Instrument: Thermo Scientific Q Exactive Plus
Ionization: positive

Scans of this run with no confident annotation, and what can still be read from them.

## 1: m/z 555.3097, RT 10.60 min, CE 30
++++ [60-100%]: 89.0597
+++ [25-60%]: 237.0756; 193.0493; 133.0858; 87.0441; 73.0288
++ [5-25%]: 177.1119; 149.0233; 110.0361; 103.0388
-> Small ions: 133.0858 C6H13O3+, 103.0388 C4H7O3+, 89.0597 C4H9O2+, 87.0441 C4H7O2+, 73.0288 C3H5O2+. Possible markers: 133.0858 (polyethylene glycol unit), 89.0597 (polyethylene glycol unit). Candidate ion formulas, none certain: C28H47N2O7S+ (90% of fragment height). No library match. The spectrum may be mixed.

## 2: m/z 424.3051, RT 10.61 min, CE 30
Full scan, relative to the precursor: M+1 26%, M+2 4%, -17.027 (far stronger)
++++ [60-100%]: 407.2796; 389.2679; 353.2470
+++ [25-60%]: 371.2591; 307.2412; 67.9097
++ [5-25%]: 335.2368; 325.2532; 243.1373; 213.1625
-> Precursor loses NH3 to 407.2796, H2O + NH3 to 389.2679. Assigned ions: 407.2796 C24H39O5+, 389.2679 C24H37O4+, 353.2470 C24H33O2+. [M+NH4]+ of C24H38O5; best candidate, uncertain: 3-alpha-7-beta-12-keto, CC(CCC(=O)O)C1CCC2C3C(O)CC4CC(O)CCC4(C)C3CC(=O)C12C.
Ranked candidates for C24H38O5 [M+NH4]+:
3-alpha-7-beta-12-keto, CC(CCC(=O)O)C1CCC2C3C(O)CC4CC(O)CCC4(C)C3CC(=O)C12C (62%)
3alpha,12beta-Dihydroxy-11-oxo-5beta-cholan-24-oic Acid, CC(CCC(=O)O)C1CCC2C3CCC4CC(O)CCC4(C)C3C(=O)C(O)C12C (5%)
something else (33%)

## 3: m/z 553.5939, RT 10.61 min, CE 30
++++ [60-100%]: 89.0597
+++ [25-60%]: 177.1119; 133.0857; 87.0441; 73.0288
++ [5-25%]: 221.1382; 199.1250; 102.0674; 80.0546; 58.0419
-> Small ions: 133.0857 C6H13O3+, 89.0597 C4H9O2+, 87.0441 C4H7O2+, 73.0288 C3H5O2+. Possible markers: 133.0857 (polyethylene glycol unit), 89.0597 (polyethylene glycol unit). No confident formula. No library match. The spectrum may be mixed.

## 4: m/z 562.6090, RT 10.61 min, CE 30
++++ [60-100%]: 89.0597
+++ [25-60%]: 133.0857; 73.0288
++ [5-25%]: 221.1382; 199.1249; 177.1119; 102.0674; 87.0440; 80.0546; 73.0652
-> Small ions: 133.0857 C6H13O3+, 89.0597 C4H9O2+, 87.0440 C4H7O2+, 73.0652 C4H9O+, 73.0288 C3H5O2+. Possible markers: 133.0857 (polyethylene glycol unit), 89.0597 (polyethylene glycol unit). No confident formula. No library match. The spectrum may be mixed.

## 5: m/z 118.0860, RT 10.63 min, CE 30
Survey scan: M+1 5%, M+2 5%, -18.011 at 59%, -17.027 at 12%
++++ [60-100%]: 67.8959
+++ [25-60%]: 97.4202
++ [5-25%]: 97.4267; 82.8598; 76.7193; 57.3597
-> Tentative composition C5H12NO2+. This scan alone may not settle the call. Much of the strong signal is not assigned to this ion.

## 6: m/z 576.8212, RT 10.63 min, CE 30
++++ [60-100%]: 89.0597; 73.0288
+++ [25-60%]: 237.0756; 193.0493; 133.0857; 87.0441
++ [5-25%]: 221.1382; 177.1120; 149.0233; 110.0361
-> Small ions: 133.0857 C6H13O3+, 89.0597 C4H9O2+, 87.0441 C4H7O2+, 73.0288 C3H5O2+. Possible markers: 133.0857 (polyethylene glycol unit), 89.0597 (polyethylene glycol unit). No confident formula. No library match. The spectrum may be mixed.

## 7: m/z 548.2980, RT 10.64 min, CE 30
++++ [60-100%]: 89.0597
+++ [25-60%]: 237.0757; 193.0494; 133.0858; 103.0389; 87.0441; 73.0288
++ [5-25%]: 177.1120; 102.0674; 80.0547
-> Candidate ion formulas, none certain: C26H47NO9P+ (89% of fragment height). The first would be C26H46NO9P as [M+H]+. Under C26H47NO9P+: main product ions: 133.0858 C6H13O3+, 89.0597 C4H9O2+. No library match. The spectrum may be mixed.

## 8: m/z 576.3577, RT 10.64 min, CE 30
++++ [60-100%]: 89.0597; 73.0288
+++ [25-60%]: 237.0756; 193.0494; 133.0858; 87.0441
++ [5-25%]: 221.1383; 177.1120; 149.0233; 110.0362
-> Tentative composition C25H54NO13+. The call may need more than this one scan. The spectrum may be mixed.
